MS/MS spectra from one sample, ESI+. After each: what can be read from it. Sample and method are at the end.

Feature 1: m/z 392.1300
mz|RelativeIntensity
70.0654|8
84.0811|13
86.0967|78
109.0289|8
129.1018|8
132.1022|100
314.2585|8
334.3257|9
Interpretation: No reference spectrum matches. Ranked ion formulas (unconfirmed): C14H22N3O10+ (84% of fragment height). The first would be C14H21N3O10 as [M+H]+. If C14H22N3O10+: peaks explained: 132.1022 C6H14NO2+, 129.1018 C6H13N2O+, 109.0289 C6H5O2+, 86.0967 C5H12N+, 84.0811 C5H10N+, 70.0654 C4H8N+. RT 23 s.

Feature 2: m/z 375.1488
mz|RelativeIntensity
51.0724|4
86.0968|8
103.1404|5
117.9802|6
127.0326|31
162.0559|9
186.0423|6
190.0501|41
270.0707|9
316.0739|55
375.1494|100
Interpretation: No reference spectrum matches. Ranked ion formulas (unconfirmed): C18H23N4O3S+ (74% of fragment height). The first would be C18H22N4O3S as [M+H]+. If C18H23N4O3S+: peaks explained: 316.0739 C15H14N3O3S+, 190.0501 C10H8NO3+, 162.0559 C9H8NO2+, 127.0326 C5H7N2S+, 86.0968 C5H12N+. RT 37 s.

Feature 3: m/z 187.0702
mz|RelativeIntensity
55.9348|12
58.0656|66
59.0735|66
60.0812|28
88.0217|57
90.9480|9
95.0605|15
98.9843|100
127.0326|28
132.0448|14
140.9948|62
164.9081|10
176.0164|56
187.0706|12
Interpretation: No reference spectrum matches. No formula scored well. Small ions: 95.0605 C5H7N2+, 60.0812 C3H10N+, 58.0656 C3H8N+. RT 38 s.

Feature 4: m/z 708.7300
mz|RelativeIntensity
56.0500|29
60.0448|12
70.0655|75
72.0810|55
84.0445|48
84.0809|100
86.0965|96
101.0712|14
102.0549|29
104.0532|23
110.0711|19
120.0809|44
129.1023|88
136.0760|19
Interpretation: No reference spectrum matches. No formula scored well. Small ions: 136.0760 C8H10NO+, 129.1023 C6H13N2O+, 120.0809 C8H10N+, 110.0711 C5H8N3+, 102.0549 C4H8NO2+, 101.0712 C4H9N2O+, 86.0965 C5H12N+, 84.0809 C5H10N+, 84.0445 C4H6NO+, 72.0810 C4H10N+, 70.0655 C4H8N+, 60.0448 C2H6NO+, 56.0500 C3H6N+. Often a marker: 136.0760 (tyrosine immonium), 120.0809 (phenylalanine immonium), 110.0711 (histidine immonium); isomers are possible. RT 224 s.

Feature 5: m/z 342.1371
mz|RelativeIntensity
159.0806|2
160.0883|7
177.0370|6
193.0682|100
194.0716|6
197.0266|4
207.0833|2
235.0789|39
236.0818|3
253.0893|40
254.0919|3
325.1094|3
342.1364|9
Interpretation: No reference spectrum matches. Ranked ion formulas (unconfirmed): C16H24NO5S+ (86% of fragment height). The first would be C16H23NO5S as [M+H]+. If C16H24NO5S+: fragment formulas: 253.0893 C13H17O3S+, 235.0789 C13H15O2S+, 193.0682 C11H13OS+, 177.0370 C10H9OS+. RT 226 s.

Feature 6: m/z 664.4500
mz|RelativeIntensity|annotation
59.0497|18|C3H7O+
70.0655|55|
72.0811|23|
84.0444|26|
84.0809|31|
86.0963|37|
87.0441|17|C4H7O2+
89.0598|100|C4H9O2+
101.0599|7|C5H9O2+
102.0551|8|
103.0756|9|C5H11O2+
110.0715|10|
129.1023|29|
133.0859|49|C6H13O3+
Interpretation: Tentative composition C30H66NO14+. A better scan would help confirm this. RT 226 s.

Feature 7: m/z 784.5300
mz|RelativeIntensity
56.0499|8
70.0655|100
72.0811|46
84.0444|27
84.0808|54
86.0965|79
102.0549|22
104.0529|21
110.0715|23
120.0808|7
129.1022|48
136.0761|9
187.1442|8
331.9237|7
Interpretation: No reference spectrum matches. No formula scored well. Small ions: 136.0761 C8H10NO+, 129.1022 C6H13N2O+, 120.0808 C8H10N+, 110.0715 C5H8N3+, 102.0549 C4H8NO2+, 86.0965 C5H12N+, 84.0808 C5H10N+, 84.0444 C4H6NO+, 72.0811 C4H10N+, 70.0655 C4H8N+, 56.0499 C3H6N+. Often a marker: 110.0715 (histidine immonium), 86.0965 (leucine or isoleucine immonium), 84.0808 (lysine or pipecolate immonium); isomers are possible. RT 227 s.

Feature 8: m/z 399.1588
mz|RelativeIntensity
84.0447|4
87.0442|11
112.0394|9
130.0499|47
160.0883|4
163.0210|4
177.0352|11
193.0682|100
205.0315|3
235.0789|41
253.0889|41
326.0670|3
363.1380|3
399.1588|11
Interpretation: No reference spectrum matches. Ranked ion formulas (unconfirmed): C18H27N2O6S+ (82% of fragment height). Small ions: 130.0499 C5H8NO3+, 112.0394 C5H6NO2+, 87.0442 C4H7O2+. RT 227 s.

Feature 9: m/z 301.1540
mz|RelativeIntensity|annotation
126.0218|3|
133.1014|3|C10H13+
142.0784|2|C11H10+•
175.1122|3|C12H15O+
177.1270|4|C12H17O+
233.8291|2|
237.9087|2|
255.1126|3|C15H15N2O2+
269.1283|10|C16H17N2O2+
270.1330|3|
301.1542|100|C17H21N2O3+ (precursor)
Interpretation: Tentative composition C17H21N2O3+. RT 237 s.

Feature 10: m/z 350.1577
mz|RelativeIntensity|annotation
93.0698|3|C7H9+
121.0645|3|C8H9O+
290.1364|19|C14H21NNaO4+
303.2013|3|
350.1575|100|C16H25NNaO6+ (precursor)
Interpretation: Tentative composition C16H25NNaO6+. RT 250 s.

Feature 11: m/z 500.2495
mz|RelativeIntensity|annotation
126.0219|24|
128.0175|10|
141.0181|13|C6H5O4+
151.0755|100|C9H11O2+
175.0751|13|C11H11O2+
191.1065|36|C12H15O2+
227.1433|6|C16H19O+
271.1682|16|C18H23O2+
289.1795|55|C18H25O3+
307.1899|8|C18H27O4+
320.2444|11|C16H34NO5+
338.2559|15|
463.2696|18|
464.2690|13|
Interpretation: Ion C24H38NO10+, likely [M+NH4]+ of C24H34O10; structure open. RT 257 s.

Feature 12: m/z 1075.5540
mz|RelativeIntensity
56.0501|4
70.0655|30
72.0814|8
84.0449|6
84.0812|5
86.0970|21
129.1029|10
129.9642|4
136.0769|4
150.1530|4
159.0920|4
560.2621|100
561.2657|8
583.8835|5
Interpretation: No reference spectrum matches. No formula scored well. Small ions: 129.1029 C6H13N2O+, 86.0970 C5H12N+, 84.0812 C5H10N+, 84.0449 C4H6NO+, 72.0814 C4H10N+, 70.0655 C4H8N+. Often a marker: 86.0970 (leucine or isoleucine immonium), 70.0655 (proline immonium); isomers are possible. RT 259 s.

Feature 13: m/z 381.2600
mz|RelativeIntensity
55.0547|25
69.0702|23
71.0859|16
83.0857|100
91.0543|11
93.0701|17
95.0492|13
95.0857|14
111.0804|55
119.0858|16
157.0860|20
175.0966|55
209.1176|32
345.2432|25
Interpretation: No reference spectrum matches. No formula scored well. Small ions: 157.0860 C8H13O3+, 119.0858 C9H11+, 111.0804 C7H11O+, 95.0857 C7H11+, 95.0492 C6H7O+, 93.0701 C7H9+, 91.0543 C7H7+, 83.0857 C6H11+, 71.0859 C5H11+, 69.0702 C5H9+, 55.0547 C4H7+. RT 260 s.

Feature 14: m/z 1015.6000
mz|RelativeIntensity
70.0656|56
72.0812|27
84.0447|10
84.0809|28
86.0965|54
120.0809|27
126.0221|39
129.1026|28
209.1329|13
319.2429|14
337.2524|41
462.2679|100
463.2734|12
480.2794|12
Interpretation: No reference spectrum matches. No formula scored well. Small ions: 129.1026 C6H13N2O+, 120.0809 C8H10N+, 86.0965 C5H12N+, 84.0809 C5H10N+, 84.0447 C4H6NO+, 72.0812 C4H10N+, 70.0656 C4H8N+. Often a marker: 120.0809 (phenylalanine immonium), 86.0965 (leucine or isoleucine immonium), 84.0809 (lysine or pipecolate immonium); isomers are possible. RT 262 s.

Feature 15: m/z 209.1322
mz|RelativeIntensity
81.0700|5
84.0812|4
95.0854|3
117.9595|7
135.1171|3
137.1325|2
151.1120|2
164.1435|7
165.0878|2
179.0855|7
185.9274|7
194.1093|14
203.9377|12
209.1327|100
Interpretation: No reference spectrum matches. No formula scored well. Small ions: 135.1171 C10H15+, 81.0700 C6H9+. RT 262 s.

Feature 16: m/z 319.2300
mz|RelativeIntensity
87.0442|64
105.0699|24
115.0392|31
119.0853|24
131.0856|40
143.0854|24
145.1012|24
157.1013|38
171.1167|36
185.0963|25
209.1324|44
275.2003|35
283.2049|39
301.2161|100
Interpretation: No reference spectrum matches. No formula scored well. Small ions: 119.0853 C9H11+, 115.0392 C5H7O3+, 105.0699 C8H9+, 87.0442 C4H7O2+. RT 263 s.

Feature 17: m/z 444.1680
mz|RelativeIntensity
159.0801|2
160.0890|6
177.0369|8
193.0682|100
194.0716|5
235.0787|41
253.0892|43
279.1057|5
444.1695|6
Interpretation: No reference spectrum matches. Ranked ion formulas (unconfirmed): C20H30NO8S+ (79% of fragment height). RT 265 s.

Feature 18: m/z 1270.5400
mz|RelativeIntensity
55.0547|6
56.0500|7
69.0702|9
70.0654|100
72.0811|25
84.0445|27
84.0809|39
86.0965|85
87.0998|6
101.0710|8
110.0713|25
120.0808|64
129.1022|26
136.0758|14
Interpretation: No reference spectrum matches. No formula scored well. Small ions: 136.0758 C8H10NO+, 129.1022 C6H13N2O+, 120.0808 C8H10N+, 110.0713 C5H8N3+, 101.0710 C4H9N2O+, 86.0965 C5H12N+, 84.0809 C5H10N+, 84.0445 C4H6NO+, 72.0811 C4H10N+, 70.0654 C4H8N+, 69.0702 C5H9+, 56.0500 C3H6N+, 55.0547 C4H7+. Often a marker: 120.0808 (phenylalanine immonium), 110.0713 (histidine immonium), 86.0965 (leucine or isoleucine immonium); isomers are possible. RT 272 s.

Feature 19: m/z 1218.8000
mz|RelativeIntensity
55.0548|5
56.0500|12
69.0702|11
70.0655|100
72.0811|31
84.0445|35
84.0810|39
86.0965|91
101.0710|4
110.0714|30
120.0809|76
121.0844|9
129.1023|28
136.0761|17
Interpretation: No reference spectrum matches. No formula scored well. Small ions: 136.0761 C8H10NO+, 129.1023 C6H13N2O+, 120.0809 C8H10N+, 110.0714 C5H8N3+, 86.0965 C5H12N+, 84.0810 C5H10N+, 84.0445 C4H6NO+, 72.0811 C4H10N+, 70.0655 C4H8N+, 69.0702 C5H9+, 56.0500 C3H6N+. Often a marker: 136.0761 (tyrosine immonium), 120.0809 (phenylalanine immonium), 110.0714 (histidine immonium); isomers are possible. RT 278 s.

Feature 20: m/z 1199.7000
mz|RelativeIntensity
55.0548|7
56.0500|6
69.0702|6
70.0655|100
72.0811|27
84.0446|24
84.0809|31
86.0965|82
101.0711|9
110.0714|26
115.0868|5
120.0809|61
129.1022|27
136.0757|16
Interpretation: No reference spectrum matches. No formula scored well. Small ions: 136.0757 C8H10NO+, 129.1022 C6H13N2O+, 120.0809 C8H10N+, 115.0868 C5H11N2O+, 110.0714 C5H8N3+, 101.0711 C4H9N2O+, 86.0965 C5H12N+, 84.0809 C5H10N+, 84.0446 C4H6NO+, 72.0811 C4H10N+, 70.0655 C4H8N+, 69.0702 C5H9+, 56.0500 C3H6N+, 55.0548 C4H7+. Often a marker: 136.0757 (tyrosine immonium), 120.0809 (phenylalanine immonium), 110.0714 (histidine immonium); isomers are possible. RT 278 s.

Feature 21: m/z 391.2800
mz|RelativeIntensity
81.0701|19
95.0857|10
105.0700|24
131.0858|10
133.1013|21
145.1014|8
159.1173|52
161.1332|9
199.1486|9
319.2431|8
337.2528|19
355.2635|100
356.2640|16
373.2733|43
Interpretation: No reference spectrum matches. No formula scored well. Small ions: 161.1332 C12H17+, 159.1173 C12H15+, 145.1014 C11H13+, 133.1013 C10H13+, 131.0858 C10H11+, 105.0700 C8H9+, 95.0857 C7H11+, 81.0701 C6H9+. RT 281 s.

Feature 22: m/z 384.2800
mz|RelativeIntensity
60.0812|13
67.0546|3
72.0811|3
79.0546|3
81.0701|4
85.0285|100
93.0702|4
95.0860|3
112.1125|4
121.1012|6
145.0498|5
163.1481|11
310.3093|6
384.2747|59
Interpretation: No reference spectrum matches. No formula scored well. Small ions: 163.1481 C12H19+, 145.0498 C6H9O4+, 121.1012 C9H13+, 85.0285 C4H5O2+, 60.0812 C3H10N+. Often a marker: 85.0285 (the acylcarnitine marker); isomers are possible. RT 283 s.

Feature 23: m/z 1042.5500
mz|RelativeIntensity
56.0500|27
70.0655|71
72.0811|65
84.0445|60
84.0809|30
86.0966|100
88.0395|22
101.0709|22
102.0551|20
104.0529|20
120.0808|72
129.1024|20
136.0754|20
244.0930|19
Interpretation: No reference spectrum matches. No formula scored well. Small ions: 129.1024 C6H13N2O+, 120.0808 C8H10N+, 102.0551 C4H8NO2+, 101.0709 C4H9N2O+, 88.0395 C3H6NO2+, 86.0966 C5H12N+, 84.0809 C5H10N+, 84.0445 C4H6NO+, 72.0811 C4H10N+, 70.0655 C4H8N+, 56.0500 C3H6N+. Often a marker: 120.0808 (phenylalanine immonium), 86.0966 (leucine or isoleucine immonium), 84.0809 (lysine or pipecolate immonium); isomers are possible. RT 285 s.

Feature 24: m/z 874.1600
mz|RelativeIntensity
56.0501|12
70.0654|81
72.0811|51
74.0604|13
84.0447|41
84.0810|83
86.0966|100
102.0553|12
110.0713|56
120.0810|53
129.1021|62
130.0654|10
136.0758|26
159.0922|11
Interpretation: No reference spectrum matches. No formula scored well. Small ions: 159.0922 C10H11N2+, 136.0758 C8H10NO+, 130.0654 C9H8N+, 120.0810 C8H10N+, 110.0713 C5H8N3+, 102.0553 C4H8NO2+, 86.0966 C5H12N+, 84.0810 C5H10N+, 84.0447 C4H6NO+, 74.0604 C3H8NO+, 72.0811 C4H10N+, 70.0654 C4H8N+, 56.0501 C3H6N+. Often a marker: 136.0758 (tyrosine immonium), 120.0810 (phenylalanine immonium), 110.0713 (histidine immonium); isomers are possible. RT 285 s.

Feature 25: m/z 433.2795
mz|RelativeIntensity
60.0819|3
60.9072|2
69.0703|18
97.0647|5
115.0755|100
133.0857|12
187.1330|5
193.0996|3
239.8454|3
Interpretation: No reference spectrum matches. Ranked ion formulas (unconfirmed): C22H41O8+ (77% of fragment height). The first would be C22H40O8 as [M+H]+. If C22H41O8+: fragments: 187.1330 C10H19O3+, 133.0857 C6H13O3+, 115.0755 C6H11O2+, 97.0647 C6H9O+, 69.0703 C5H9+. RT 289 s.

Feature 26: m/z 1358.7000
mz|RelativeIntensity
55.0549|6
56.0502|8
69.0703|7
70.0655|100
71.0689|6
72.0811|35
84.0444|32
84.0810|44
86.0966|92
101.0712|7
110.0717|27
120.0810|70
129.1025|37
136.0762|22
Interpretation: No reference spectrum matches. No formula scored well. Small ions: 136.0762 C8H10NO+, 129.1025 C6H13N2O+, 120.0810 C8H10N+, 101.0712 C4H9N2O+, 86.0966 C5H12N+, 84.0810 C5H10N+, 84.0444 C4H6NO+, 72.0811 C4H10N+, 70.0655 C4H8N+, 69.0703 C5H9+, 56.0502 C3H6N+, 55.0549 C4H7+. Often a marker: 136.0762 (tyrosine immonium), 120.0810 (phenylalanine immonium), 86.0966 (leucine or isoleucine immonium); isomers are possible. RT 292 s.

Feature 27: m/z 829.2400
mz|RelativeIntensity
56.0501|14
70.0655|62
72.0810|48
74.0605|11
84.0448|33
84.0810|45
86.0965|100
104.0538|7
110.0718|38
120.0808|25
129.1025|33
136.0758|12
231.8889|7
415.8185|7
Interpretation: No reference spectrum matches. No formula scored well. Small ions: 136.0758 C8H10NO+, 129.1025 C6H13N2O+, 120.0808 C8H10N+, 86.0965 C5H12N+, 84.0810 C5H10N+, 84.0448 C4H6NO+, 74.0605 C3H8NO+, 72.0810 C4H10N+, 70.0655 C4H8N+, 56.0501 C3H6N+. Often a marker: 120.0808 (phenylalanine immonium), 86.0965 (leucine or isoleucine immonium), 84.0810 (lysine or pipecolate immonium); isomers are possible. RT 297 s.

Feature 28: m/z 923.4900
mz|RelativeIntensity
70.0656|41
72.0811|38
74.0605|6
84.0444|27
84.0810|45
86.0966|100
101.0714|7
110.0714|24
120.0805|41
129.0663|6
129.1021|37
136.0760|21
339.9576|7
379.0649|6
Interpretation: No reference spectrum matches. No formula scored well. Small ions: 136.0760 C8H10NO+, 129.1021 C6H13N2O+, 129.0663 C5H9N2O2+, 120.0805 C8H10N+, 110.0714 C5H8N3+, 101.0714 C4H9N2O+, 86.0966 C5H12N+, 84.0810 C5H10N+, 84.0444 C4H6NO+, 74.0605 C3H8NO+, 72.0811 C4H10N+, 70.0656 C4H8N+. Often a marker: 136.0760 (tyrosine immonium), 120.0805 (phenylalanine immonium), 110.0714 (histidine immonium); isomers are possible. RT 298 s.

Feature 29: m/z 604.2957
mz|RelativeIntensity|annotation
71.0496|8|C4H7O+
91.0545|7|C7H7+
95.0492|37|C6H7O+
105.0703|10|C8H9+
111.0799|8|C7H11O+
129.0700|9|C10H9+
135.0809|10|C9H11O+
143.0859|41|C11H11+
154.0775|8|
157.1009|7|C12H13+
169.1014|33|C13H13+
209.1320|11|C16H17+
227.1437|100|C16H19O+
228.1465|9|
Interpretation: Ion C28H46NO13+, likely [M+NH4]+ of C28H42O13; structure open. A better scan would help confirm this. RT 301 s.

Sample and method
Organism: Mus musculus
MS platform: Q Exactive
Preparation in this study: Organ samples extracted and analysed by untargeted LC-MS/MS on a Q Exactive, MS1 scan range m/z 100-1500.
Sex: female
Material: lung
Title: ABX 3D Mouse Plates 22-28
